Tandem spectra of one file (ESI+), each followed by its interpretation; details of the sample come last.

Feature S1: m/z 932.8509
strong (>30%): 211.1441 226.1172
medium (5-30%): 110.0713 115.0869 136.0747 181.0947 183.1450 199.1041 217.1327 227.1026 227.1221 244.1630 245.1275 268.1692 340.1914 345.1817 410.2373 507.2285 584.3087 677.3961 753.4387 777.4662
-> By mass alone: 115.0869 C5H11N2O+, 110.0713 C5H8N3+. Elutes at 295 s.

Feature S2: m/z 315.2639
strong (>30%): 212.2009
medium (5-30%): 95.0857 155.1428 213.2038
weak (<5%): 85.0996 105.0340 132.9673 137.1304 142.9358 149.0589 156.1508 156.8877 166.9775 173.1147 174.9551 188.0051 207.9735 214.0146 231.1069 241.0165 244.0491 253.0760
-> By mass alone: 95.0857 C7H11+. Ranked ion formulas (unconfirmed): C17H35N2O3+ (49% of fragment height). Elutes at 272 s.

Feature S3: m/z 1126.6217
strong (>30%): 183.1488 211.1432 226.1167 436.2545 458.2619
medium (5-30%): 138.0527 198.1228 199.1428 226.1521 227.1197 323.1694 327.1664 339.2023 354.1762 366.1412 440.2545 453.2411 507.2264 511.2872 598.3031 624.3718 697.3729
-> Unassigned. Elutes at 299 s.

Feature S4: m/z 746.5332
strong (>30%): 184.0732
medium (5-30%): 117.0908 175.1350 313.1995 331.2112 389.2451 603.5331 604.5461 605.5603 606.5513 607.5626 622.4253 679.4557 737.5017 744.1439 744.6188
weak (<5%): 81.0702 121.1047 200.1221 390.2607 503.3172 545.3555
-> Likely the lipid PC 32:2;O (C40H76NO9P, [M+H]+). Elutes at 566 s.
Assigned peaks: 81.0702 C6H9+; 117.0908 C6H13O2+; 175.1350 C12H17N+•; 184.0732 C5H15NO4P+; 313.1995 C17H29O5+; 331.2112 C17H31O6+; 389.2451 C20H38O5P+; 603.5331 C39H71O4+

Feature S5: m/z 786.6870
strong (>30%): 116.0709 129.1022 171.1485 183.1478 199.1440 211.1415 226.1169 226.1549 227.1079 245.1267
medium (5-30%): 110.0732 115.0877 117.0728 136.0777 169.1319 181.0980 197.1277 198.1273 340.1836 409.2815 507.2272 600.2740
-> By mass alone: 129.1022 C6H13N2O+, 116.0709 C5H10NO2+. Elutes at 273 s.

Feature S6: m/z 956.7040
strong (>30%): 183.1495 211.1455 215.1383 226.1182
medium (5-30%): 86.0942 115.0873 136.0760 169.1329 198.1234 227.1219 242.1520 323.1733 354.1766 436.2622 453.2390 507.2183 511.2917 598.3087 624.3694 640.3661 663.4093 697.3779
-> By mass alone: 136.0760 C8H10NO+, 115.0873 C5H11N2O+. Elutes at 309 s.

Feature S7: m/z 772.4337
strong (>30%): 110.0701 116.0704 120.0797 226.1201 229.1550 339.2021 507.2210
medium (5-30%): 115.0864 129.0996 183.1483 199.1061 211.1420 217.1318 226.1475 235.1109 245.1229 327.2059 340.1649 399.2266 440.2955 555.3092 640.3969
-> By mass alone: 116.0704 C5H10NO2+, 115.0864 C5H11N2O+. Elutes at 281 s.

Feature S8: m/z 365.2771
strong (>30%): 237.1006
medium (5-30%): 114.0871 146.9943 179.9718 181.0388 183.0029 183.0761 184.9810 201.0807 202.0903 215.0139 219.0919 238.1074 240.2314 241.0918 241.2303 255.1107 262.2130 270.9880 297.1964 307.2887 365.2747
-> Best ion formula, uncertain: C19H38N2NaO3+. Some main peaks are unassigned, so the spectrum may be mixed. Elutes at 313 s.

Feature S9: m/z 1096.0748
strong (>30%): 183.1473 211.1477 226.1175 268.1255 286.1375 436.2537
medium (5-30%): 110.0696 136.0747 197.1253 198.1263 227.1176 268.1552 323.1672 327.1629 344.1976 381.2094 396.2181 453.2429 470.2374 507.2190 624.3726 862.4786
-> No confident match or formula. Elutes at 312 s.

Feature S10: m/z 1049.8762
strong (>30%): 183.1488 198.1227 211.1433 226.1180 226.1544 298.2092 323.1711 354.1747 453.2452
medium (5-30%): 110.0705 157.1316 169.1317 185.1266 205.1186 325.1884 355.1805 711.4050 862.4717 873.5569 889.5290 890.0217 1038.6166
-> By mass alone: 110.0705 C5H8N3+. Elutes at 284 s.

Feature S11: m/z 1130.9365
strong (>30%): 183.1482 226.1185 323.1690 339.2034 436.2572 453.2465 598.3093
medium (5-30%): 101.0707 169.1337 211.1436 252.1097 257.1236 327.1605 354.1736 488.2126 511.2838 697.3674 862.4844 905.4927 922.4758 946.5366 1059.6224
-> By mass alone: 169.1337 C9H17N2O+, 101.0707 C4H9N2O+. Elutes at 305 s.

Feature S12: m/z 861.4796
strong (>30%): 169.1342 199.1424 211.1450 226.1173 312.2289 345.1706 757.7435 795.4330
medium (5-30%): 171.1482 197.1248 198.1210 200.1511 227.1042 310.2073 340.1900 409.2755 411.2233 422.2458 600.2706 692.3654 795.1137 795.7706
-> By mass alone: 169.1342 C9H17N2O+. Elutes at 220 s.

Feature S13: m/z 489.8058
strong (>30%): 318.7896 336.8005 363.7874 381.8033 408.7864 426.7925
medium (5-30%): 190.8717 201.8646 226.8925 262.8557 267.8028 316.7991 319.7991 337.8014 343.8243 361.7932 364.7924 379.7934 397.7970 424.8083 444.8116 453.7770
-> Reads as inorganic or metal-containing ion. Elutes at 719 s.

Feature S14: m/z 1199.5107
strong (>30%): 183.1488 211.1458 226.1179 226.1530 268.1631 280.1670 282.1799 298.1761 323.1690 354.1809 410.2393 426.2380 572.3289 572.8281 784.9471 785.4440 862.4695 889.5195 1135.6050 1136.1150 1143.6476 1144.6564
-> Not annotated. Elutes at 282 s.

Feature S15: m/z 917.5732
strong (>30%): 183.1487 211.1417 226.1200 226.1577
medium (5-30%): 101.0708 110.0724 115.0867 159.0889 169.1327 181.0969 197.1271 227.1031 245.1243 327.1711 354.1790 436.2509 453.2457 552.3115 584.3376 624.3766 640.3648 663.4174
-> By mass alone: 115.0867 C5H11N2O+, 101.0708 C4H9N2O+. Elutes at 323 s.

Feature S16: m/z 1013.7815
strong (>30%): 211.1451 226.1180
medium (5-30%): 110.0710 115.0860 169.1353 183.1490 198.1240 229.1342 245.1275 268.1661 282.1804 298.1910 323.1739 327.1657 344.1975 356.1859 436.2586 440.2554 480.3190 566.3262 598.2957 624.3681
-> By mass alone: 115.0860 C5H11N2O+, 110.0710 C5H8N3+. Elutes at 325 s.

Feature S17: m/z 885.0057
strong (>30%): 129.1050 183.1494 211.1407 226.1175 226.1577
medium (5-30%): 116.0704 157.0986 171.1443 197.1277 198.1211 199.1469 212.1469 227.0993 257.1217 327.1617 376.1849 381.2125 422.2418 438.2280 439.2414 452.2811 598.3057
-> By mass alone: 116.0704 C5H10NO2+. Elutes at 293 s.

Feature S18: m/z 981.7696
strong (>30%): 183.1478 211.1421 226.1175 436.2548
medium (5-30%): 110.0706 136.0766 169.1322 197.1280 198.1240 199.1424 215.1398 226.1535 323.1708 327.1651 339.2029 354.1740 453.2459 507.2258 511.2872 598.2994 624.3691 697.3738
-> By mass alone: 110.0706 C5H8N3+. Elutes at 300 s.

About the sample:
Sample origin: Homo sapiens
MS platform: maXis
Sample: clinical group: healthy; extract: methanol-water (4:1); material: breast milk; method: positive ESI, C18 RP-UPLC, maXis Impact, 10 uL injection
